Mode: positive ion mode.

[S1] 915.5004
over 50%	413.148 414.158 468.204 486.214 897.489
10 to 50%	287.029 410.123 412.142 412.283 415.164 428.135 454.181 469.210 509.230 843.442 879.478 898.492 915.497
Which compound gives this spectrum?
Mass differences fit H2O to 897.489, 2 H2O to 879.478. RT 493 s.

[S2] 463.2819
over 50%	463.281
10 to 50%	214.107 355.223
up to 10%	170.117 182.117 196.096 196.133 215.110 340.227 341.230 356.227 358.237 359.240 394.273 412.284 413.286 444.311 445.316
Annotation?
Best ion formula, uncertain: C28H40NaO4+. A better scan would help confirm this. RT 493 s.

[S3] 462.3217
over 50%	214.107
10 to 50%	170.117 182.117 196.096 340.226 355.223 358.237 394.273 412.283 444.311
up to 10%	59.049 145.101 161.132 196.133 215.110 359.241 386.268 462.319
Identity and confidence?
C27H44NO5+; most likely C27H43NO5 as [M+H]+. No structure assigned. Estimated probability 0.77. RT 494 s.
Peak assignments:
59.049 = C3H7O+
145.101 = C11H13+
161.132 = C12H17+
170.117 = C9H16NO2+
182.117 = C10H16NO2+
196.096 = C10H14NO3+
196.133 = C11H18NO2+
214.107 = C10H16NO4+
358.237 = C22H32NO3+ loss of C5H12O2
386.268 = C24H36NO3+ loss of C3H8O2
394.273 = C26H36NO2+ loss of CH8O3
412.283 = C26H38NO3+ loss of CH6O2
444.311 = C27H42NO4+ loss of H2O
462.319 = C27H44NO5+ precursor

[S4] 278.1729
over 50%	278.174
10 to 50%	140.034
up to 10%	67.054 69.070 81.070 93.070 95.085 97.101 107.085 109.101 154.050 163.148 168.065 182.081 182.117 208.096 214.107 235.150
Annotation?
C16H24NO3+; most likely C16H23NO3 as [M+H]+. No structure assigned. Estimated probability 0.89. RT 494 s.
Peak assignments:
67.054 = C5H7+
69.070 = C5H9+
81.070 = C6H9+ loss of C10H15NO3
93.070 = C7H9+ loss of C9H15NO3
95.085 = C7H11+ loss of C9H13NO3
97.101 = C7H13+ loss of C9H11NO3
107.085 = C8H11+ loss of C8H13NO3
109.101 = C8H13+ loss of C8H11NO3
140.034 = C6H6NO3+ loss of C10H18
154.050 = C7H8NO3+ loss of C9H16
163.148 = C12H19+ loss of C4H5NO3
168.065 = C8H10NO3+ loss of C8H14
182.081 = C9H12NO3+ loss of C7H12
182.117 = C10H16NO2+ loss of C6H8O
208.096 = C11H14NO3+ loss of C5H10
278.174 = C16H24NO3+ precursor
Candidates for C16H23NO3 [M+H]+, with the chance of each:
0.33 Cordypyridone B, C=CC1(C)CC(C)CC(C)C1c1c(O)ccn(O)c1=O
0.16 CC1CC(C)C2c3c(ccn(O)c3=O)OC(C)C2(C)C1
0.12 C=CCC1CC(C)CC(C)C1c1c(O)ccn(O)c1=O
0.10 Hypocrellutin A, CC1CC(C)C2c3c(ccn(O)c3=O)OC(C)(C1)C2C
0.29 not listed

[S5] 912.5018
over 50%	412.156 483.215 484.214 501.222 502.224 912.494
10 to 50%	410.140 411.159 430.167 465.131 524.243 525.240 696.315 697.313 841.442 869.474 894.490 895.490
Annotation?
Mass differences fit H2O to 894.490. RT 494 s.

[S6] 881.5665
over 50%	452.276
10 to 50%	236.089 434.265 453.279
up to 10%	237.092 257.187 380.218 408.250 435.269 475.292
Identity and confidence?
Tentatively Antibiotic PF 1052, CCC(C)C1C(=O)C(=C(O)C2C3C(C)CC(C)CC3C=CC2C2(C)OC2C)C(=O)N1C or a related isomer (C26H39NO4, [2M+Na]+). Another ion of the same compound would help confirm this. Estimated probability 0.53. RT 495 s.
Peak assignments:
236.089 = C10H15NNaO4+
408.250 = C24H35NNaO3+
434.265 = C26H37NNaO3+
452.276 = C26H39NNaO4+

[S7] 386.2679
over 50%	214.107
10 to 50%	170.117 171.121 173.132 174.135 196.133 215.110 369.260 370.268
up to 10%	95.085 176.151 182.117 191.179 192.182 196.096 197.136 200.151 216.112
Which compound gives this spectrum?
Ion formula C24H36NO3+; adduct and structure open. A better scan would help confirm this. Some main peaks are unassigned, so the spectrum may be mixed. RT 495 s.

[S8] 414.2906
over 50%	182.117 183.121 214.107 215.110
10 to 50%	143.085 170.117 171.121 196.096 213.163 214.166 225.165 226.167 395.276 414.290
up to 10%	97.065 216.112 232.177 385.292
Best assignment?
Best ion formula, uncertain: C26H38NO3+. The selected precursor is its M+2 isotope peak. RT 496 s.

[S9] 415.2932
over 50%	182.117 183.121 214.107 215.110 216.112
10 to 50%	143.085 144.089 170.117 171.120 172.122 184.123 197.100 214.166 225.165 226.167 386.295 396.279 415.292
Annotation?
Low-mass fragments fit 170.117 C9H16NO2+, 143.085 C11H11+. RT 497 s.

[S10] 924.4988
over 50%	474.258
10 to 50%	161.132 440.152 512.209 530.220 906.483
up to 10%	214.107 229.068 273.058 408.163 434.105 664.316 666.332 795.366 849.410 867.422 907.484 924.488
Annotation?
Low-mass fragments fit 161.132 C12H17+. RT 499 s.

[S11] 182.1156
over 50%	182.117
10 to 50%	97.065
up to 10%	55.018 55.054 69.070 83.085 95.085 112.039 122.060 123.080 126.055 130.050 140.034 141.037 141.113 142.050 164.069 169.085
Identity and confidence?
C10H16NO2+; most likely C10H15NO2 as [M+H]+. No structure assigned. Estimated probability 0.72. RT 500 s.
Peak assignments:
55.018 = C3H3O+ loss of C7H13NO
55.054 = C4H7+ loss of C6H9NO2
69.070 = C5H9+ loss of C5H7NO2
83.085 = C6H11+ loss of C4H5NO2
95.085 = C7H11+ loss of C3H5NO2
97.065 = C6H9O+ loss of C4H7NO
112.039 = C5H6NO2+ loss of C5H10
122.060 = C7H8NO+ loss of C3H8O
123.080 = C8H11O+ loss of C2H5NO
126.055 = C6H8NO2+ loss of C4H8
182.117 = C10H16NO2+ precursor

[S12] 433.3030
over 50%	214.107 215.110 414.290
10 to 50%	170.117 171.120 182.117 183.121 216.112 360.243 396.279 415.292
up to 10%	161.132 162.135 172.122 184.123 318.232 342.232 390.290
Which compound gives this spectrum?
Low-mass fragments fit 170.117 C9H16NO2+, 161.132 C12H17+. RT 501 s.

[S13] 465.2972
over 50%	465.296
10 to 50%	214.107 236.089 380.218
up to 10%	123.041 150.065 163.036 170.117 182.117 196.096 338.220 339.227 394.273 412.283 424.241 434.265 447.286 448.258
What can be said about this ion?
Best ion formula, uncertain: C28H42NaO4+. Another ion of the same compound would help confirm this. RT 501 s.

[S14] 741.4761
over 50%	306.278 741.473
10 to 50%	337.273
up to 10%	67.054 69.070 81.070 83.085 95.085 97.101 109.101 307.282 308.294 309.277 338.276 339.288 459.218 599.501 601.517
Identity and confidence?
Best ion formula, uncertain: C38H70NaO12+. Another ion of the same compound would help confirm this. RT 502 s.

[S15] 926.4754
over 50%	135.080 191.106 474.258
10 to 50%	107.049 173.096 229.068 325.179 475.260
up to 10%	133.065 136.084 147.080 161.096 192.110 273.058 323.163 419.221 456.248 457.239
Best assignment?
Low-mass fragments fit 135.080 C9H11O+, 107.049 C7H7O+. RT 503 s.

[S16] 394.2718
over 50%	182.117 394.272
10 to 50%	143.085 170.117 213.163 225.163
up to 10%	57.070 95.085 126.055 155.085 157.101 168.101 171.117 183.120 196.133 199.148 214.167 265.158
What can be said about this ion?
Best ion formula, uncertain: C26H36NO2+. Estimated probability 0.64. RT 504 s.
Peak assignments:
143.085 = C11H11+
168.101 = C9H14NO2+
170.117 = C9H16NO2+
182.117 = C10H16NO2+
196.133 = C11H18NO2+ loss of C15H18
199.148 = C15H19+ loss of C11H17NO2
213.163 = C16H21+ loss of C10H15NO2
225.163 = C17H21+ loss of C9H15NO2
394.272 = C26H36NO2+ precursor

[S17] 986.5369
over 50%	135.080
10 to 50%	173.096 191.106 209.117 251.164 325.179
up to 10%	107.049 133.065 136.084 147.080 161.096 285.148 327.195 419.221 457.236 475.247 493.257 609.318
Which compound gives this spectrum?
C60H76NO11+; most likely C60H72O11 as [M+NH4]+. No structure assigned. Estimated probability 0.74. RT 505 s.
Peak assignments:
107.049 = C7H7O+
133.065 = C9H9O+
135.080 = C9H11O+
173.096 = C12H13O+
191.106 = C12H15O2+
209.117 = C12H17O3+
251.164 = C15H23O3+
325.179 = C21H25O3+
493.257 = C30H37O6+
Candidates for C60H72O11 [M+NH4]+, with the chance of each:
0.13 CC(C)OCC(O)COc1ccc(C(C)(C)c2ccc(OCC(O)COc3ccc(C(C)(C)c4ccc(OCC(O)COc5ccc(C(C)(C)c6ccc(OCC7CO7)cc6)cc5)cc4)cc3)cc2)cc1 (in silico)
0.87 not listed

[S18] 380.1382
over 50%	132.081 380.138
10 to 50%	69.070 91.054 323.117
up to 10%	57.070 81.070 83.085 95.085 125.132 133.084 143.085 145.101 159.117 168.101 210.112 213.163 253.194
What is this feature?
[M+H]+ of C24H17N3O2; best candidate, uncertain: Benzomalvin B, CN1C(=O)c2ccccc2-n2c(nc3ccccc3c2=O)C1=Cc1ccccc1. Likely class: Pyrimidodiazepines. Estimated probability 0.70. RT 505 s.
Peak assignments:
91.054 = C7H7+
132.081 = C9H10N+
323.117 = C22H15N2O+ loss of C2H3NO
380.138 = C24H18N3O2+ precursor
Candidates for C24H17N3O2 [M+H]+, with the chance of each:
0.70 Benzomalvin B, CN1C(=O)c2ccccc2-n2c(nc3ccccc3c2=O)C1=Cc1ccccc1
0.30 not listed

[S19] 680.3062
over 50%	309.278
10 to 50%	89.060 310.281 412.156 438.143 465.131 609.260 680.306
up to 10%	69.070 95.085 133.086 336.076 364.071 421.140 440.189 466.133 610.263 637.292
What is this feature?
Low-mass fragments fit 133.086 C6H13O3+, 89.060 C4H9O2+. Often a marker: 89.060 (polyethylene glycol unit); isomers are possible. RT 506 s.

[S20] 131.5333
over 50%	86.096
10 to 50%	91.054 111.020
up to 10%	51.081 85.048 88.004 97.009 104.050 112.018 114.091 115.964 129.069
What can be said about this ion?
Unknown. RT 506 s.

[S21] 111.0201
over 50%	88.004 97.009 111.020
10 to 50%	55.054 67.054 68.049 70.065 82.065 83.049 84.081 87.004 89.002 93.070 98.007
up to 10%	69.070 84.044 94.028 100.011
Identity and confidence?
No annotation. RT 506 s.

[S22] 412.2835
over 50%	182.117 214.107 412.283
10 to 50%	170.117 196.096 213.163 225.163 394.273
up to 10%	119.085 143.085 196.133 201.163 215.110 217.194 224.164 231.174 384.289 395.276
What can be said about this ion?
Ion formula C26H38NO3+; adduct and structure open. Likely class: Prenol lipids. Estimated probability 0.99. RT 506 s.
Peak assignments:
119.085 = C9H11+
143.085 = C11H11+
170.117 = C9H16NO2+
182.117 = C10H16NO2+
196.096 = C10H14NO3+
196.133 = C11H18NO2+
201.163 = C15H21+
213.163 = C16H21+ loss of C10H17NO3
217.194 = C16H25+ loss of C10H13NO3
224.164 = C13H22NO2+ loss of C13H16O
225.163 = C17H21+ loss of C9H17NO3
231.174 = C16H23O+ loss of C10H15NO2
384.289 = C25H38NO2+ loss of CO
394.273 = C26H36NO2+ loss of H2O
412.283 = C26H38NO3+ precursor

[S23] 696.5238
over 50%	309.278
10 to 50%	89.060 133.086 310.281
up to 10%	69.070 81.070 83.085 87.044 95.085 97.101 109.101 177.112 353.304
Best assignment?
Tentatively CCCCCCCCC=CCCCCCCCC(=O)OCCOCCOCCOCCOCCOCCOCCOCCOCCO or a related isomer (C36H70O11, [M+NH4]+). Likely class: Fatty Acyls. Estimated probability 0.65. RT 506 s.
Peak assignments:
89.060 = C4H9O2+
133.086 = C6H13O3+
309.278 = C20H37O2+
Candidates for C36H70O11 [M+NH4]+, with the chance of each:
0.65 CCCCCCCCC=CCCCCCCCC(=O)OCCOCCOCCOCCOCCOCCOCCOCCOCCO
0.35 not listed

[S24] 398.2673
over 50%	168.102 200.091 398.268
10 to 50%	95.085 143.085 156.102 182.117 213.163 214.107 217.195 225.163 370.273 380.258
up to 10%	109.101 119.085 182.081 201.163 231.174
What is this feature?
Best ion formula, uncertain: C25H36NO3+. Estimated probability 0.59. RT 508 s.
Peak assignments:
95.085 = C7H11+
109.101 = C8H13+
119.085 = C9H11+
143.085 = C11H11+
156.102 = C8H14NO2+
168.102 = C9H14NO2+
182.081 = C9H12NO3+
182.117 = C10H16NO2+
201.163 = C15H21+ loss of C10H15NO3
213.163 = C16H21+ loss of C9H15NO3
217.195 = C16H25+ loss of C9H11NO3
225.163 = C17H21+ loss of C8H15NO3
231.174 = C16H23O+ loss of C9H13NO2
370.273 = C24H36NO2+ loss of CO
380.258 = C25H34NO2+ loss of H2O
398.268 = C25H36NO3+ precursor
Candidates, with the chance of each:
0.14 CC1CC(C)C2C(C=CC(C3(C)OC3C)C2C(=O)C2=C(O)C(C(C)C)N(C)C2=O)C1 as [M+H-H2O]+
0.04 CC=C(C)C1C(C)=CC2C=CCC(C)C2C1C(O)=C1C(=O)C(C(C)C)N(C)C1=O as [M+H]+ (in silico)
0.82 not listed

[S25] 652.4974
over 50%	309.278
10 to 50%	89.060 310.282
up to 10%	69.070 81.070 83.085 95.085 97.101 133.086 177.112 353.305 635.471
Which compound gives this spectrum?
Tentatively CCCCCCCCC=CCCCCCCCC(=O)OCCOCCOCCOCCOCCOCCOCCOCCO or a related isomer (C34H66O10, [M+NH4]+). Likely class: Fatty Acyls. Estimated probability 0.59. RT 508 s.
Peak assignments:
309.278 = C20H37O2+
Candidates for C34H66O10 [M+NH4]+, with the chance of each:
0.59 CCCCCCCCC=CCCCCCCCC(=O)OCCOCCOCCOCCOCCOCCOCCOCCO
0.41 not listed

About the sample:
Sample origin: Alternaria
Instrument: Q Exactive
Study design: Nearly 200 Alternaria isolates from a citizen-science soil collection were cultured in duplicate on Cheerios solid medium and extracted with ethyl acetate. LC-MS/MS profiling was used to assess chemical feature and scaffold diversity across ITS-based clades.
Material: fungal culture extract
Time: 3 weeks
Method: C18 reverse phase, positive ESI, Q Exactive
Extract: ethyl acetate
Dataset: Chemical and Genetic Fungal Diversity
